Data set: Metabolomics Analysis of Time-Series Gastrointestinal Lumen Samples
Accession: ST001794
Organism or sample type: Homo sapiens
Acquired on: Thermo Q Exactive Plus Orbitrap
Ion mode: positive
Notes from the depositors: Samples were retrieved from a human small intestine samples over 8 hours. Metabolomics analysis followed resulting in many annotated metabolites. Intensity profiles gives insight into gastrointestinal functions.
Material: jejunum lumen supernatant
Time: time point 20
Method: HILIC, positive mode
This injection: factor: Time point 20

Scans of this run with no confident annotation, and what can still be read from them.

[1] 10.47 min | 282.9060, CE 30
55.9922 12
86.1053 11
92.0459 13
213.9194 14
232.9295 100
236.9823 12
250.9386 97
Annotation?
Reads as inorganic or metal-containing ion.

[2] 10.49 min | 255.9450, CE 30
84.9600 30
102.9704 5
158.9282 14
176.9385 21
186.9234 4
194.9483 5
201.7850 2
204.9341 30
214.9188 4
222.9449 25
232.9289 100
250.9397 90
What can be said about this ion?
Reads as inorganic or metal-containing ion.

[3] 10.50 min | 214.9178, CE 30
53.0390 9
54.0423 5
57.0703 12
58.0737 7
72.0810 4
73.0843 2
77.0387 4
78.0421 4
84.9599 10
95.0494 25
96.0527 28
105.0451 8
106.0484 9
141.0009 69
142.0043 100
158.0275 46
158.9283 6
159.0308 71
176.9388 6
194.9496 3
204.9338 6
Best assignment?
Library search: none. Formula: undetermined. The spectrum may be mixed.

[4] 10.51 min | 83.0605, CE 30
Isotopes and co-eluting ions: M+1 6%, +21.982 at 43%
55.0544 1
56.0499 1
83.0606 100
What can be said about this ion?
Ion C4H7N2+, likely [M+H]+ of C4H6N2; structure open.
Peak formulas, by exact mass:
83.0606 C4H7N2+ (precursor)
56.0499 C3H6N+ (HCN lost)
Chance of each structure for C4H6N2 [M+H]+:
Fomepizole, Cc1cn[nH]c1 0.35
4-methylimidazole, Cc1cnc[nH]1 0.05
N-methylpyrazole, Cn1cccn1 0.04
5-methyl-1H-pyrazole, Cc1ccn[nH]1 0.03
1-Methylimidazole, Cn1ccnc1 0.03
none of these 0.50

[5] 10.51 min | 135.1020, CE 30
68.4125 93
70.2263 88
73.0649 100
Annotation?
Composition C6H15O3+; not identified further. This scan alone may not settle the call. Much of the strong signal is not assigned to this ion.

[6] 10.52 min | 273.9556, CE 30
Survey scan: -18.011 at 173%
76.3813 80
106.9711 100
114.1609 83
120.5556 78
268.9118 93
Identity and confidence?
Reads as inorganic or metal-containing ion. This scan alone may not settle the call.

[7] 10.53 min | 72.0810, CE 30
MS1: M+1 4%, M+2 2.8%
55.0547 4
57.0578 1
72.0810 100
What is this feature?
Composition C4H10N+; not identified further.
Peak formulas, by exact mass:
72.0810 C4H10N+ (precursor)
55.0547 C4H7+ (NH3 lost)

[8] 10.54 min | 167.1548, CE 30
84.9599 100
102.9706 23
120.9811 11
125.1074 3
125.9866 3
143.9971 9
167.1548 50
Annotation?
Composition C10H19N2+; not identified further. This ion alone may not settle the call. Much of the strong signal is not assigned to this ion. The spectrum may be mixed.

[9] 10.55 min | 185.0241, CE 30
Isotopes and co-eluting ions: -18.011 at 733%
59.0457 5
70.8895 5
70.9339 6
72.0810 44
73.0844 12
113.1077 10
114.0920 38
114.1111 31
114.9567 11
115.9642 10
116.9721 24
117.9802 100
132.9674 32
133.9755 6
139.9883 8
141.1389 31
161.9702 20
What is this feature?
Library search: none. Formula: undetermined.

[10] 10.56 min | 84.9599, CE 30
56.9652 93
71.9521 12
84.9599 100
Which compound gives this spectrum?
Reads as inorganic or metal-containing ion. This scan alone may not settle the call.

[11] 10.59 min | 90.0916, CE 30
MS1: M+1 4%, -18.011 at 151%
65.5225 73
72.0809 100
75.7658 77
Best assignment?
Composition C4H12NO+; not identified further. This scan alone may not settle the call. Much of the strong signal is not assigned to this ion.

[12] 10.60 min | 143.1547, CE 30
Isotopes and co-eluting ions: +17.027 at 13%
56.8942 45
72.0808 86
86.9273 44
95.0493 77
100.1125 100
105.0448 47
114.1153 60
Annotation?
Composition C8H19N2+; not identified further. This scan alone may not settle the call.
Peak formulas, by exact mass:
100.1125 C6H14N+ (C2H5N lost)
72.0808 C4H10N+ (C4H9N lost)

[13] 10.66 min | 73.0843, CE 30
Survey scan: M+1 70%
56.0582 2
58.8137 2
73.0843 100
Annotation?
Composition C4H10N+; not identified further. What was isolated is the M+1 isotope of that ion.

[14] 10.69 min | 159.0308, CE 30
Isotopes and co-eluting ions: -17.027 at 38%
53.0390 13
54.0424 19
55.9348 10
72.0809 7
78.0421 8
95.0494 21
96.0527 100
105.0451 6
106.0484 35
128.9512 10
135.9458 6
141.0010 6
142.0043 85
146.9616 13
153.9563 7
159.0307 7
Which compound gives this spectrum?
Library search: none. Formula: undetermined. Neutral losses: NH3 to 142.0043. By mass alone: 95.0494 C6H7O+, 53.0390 C4H5+.

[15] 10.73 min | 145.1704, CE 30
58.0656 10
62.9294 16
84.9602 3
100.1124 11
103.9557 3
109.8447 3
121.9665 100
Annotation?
Tentative composition C8H21N2+. Much of the strong signal is not assigned to this ion. The spectrum may be mixed.

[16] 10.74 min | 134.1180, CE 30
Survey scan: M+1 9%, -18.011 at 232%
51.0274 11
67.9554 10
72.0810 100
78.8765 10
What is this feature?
Ion C6H16NO2+, likely [M+H]+ of C6H15NO2; structure open.
Peak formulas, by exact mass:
72.0810 C4H10N+ (C2H6O2 lost)
Chance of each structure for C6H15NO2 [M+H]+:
2-(2-(Dimethylamino)ethoxy)ethanol, CN(C)CCOCCO 0.19
2-(3-amino-2-methylpropoxy)ethanol, CC(CN)COCCO 0.04
none of these 0.77
